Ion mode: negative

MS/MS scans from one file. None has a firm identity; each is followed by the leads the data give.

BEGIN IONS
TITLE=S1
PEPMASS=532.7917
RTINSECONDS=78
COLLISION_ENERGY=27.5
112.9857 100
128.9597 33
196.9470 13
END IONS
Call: Likely inorganic or metal-containing ion. (p = 0.80)

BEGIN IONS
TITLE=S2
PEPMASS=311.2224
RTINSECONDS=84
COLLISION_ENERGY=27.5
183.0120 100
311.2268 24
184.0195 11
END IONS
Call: Composition C18H31O4-; not identified further.

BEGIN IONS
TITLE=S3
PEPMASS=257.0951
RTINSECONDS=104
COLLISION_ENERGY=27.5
257.0949 100 precursor
147.0816 26 C10H11O-
213.0687 25 C11H14ClO2-
175.0764 13 C11H11O2-
211.0527 12 C11H12ClO2-
END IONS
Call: Likely formula C13H19ClO3 ([M-H]-, ion C13H18ClO3-). (p = 0.76)

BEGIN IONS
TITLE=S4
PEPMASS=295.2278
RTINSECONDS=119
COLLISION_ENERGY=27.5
295.2277 100 precursor
277.2172 33 C18H29O2-
171.1025 23 C9H15O3-
158.9782 18
195.1387 13 C12H19O2-
68.9425 13
END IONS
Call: Tentatively the lipid FA 18:2;O (C18H32O3, [M-H]-). (p = 0.57)

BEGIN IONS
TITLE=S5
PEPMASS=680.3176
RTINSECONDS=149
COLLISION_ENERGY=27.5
112.9856 100 C2H2NaO4-
69.1740 47
END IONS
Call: Ion formula probably C32H52NNaO11P-. Another ion of the same compound would help confirm this. (p = 0.89)

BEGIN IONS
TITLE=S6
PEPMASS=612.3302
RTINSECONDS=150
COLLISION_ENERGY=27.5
327.2325 100 C22H31O2-
283.2430 77 C21H31-
68.9484 30
69.0675 23
69.0432 22
END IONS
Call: Likely the lipid LPC 22:6 (C30H50NO7P, [M+HCOO]-). (p = 0.89)

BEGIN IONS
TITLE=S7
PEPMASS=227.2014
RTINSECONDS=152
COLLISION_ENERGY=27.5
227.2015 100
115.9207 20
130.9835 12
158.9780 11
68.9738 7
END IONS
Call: Likely formula C14H28O2 ([M-H]-, ion C14H27O2-).

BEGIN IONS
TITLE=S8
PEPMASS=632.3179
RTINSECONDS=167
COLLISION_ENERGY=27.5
112.9856 100 C2H2NaO4-
69.1504 97
END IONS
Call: Composition C28H52NNaO11P-; not identified further. Another ion of the same compound would help confirm this. (p = 0.95)

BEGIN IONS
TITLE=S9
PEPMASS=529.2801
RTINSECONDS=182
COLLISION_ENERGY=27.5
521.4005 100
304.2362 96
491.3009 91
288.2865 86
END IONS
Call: Ion formula probably C30H41O8-. A better scan would help confirm this. Much of the strong signal is not assigned to this ion.

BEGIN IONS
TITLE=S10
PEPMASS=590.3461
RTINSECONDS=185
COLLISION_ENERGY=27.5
305.2480 100 C20H33O2-
69.0419 41
69.0519 35
END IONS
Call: Likely the lipid LPC 20:3 (C28H52NO7P, [M+HCOO]-). (p = 0.82)

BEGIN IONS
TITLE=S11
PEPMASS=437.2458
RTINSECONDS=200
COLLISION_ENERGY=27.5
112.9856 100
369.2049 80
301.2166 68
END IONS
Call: Ion formula probably C25H38ClO4-. Much of the strong signal is not assigned to this ion.

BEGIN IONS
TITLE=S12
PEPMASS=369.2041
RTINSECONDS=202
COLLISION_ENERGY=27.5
301.2170 100 C20H29O2-
257.2271 52 C19H29-
69.0287 30
END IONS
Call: Tentatively the lipid FA 20:5 (C20H30O2, [M-H+HCOONa]-). Another ion of the same compound would help confirm this. (p = 0.69)

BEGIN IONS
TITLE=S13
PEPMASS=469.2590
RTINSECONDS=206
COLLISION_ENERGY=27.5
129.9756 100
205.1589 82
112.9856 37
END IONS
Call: Ion formula probably C28H37O6-. Much of the strong signal is not assigned to this ion.

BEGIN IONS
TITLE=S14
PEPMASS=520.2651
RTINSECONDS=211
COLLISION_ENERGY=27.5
255.2328 100 C16H31O2-
452.2778 28 C21H43NO7P-
112.9856 18 C2H2NaO4-
196.0379 9
68.9470 6
248.9594 5
69.0540 5
END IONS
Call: Tentatively the lipid LPE 16:0 (C21H44NO7P, [M-H+HCOONa]-). Another ion of the same compound would help confirm this. (p = 0.65)

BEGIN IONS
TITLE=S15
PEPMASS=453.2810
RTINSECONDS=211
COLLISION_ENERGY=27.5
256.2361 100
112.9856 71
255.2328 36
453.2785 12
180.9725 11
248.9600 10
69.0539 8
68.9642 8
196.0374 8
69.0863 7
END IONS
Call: Composition C21H43NO7P-; not identified further. What was isolated is the M+1 isotope of that ion.
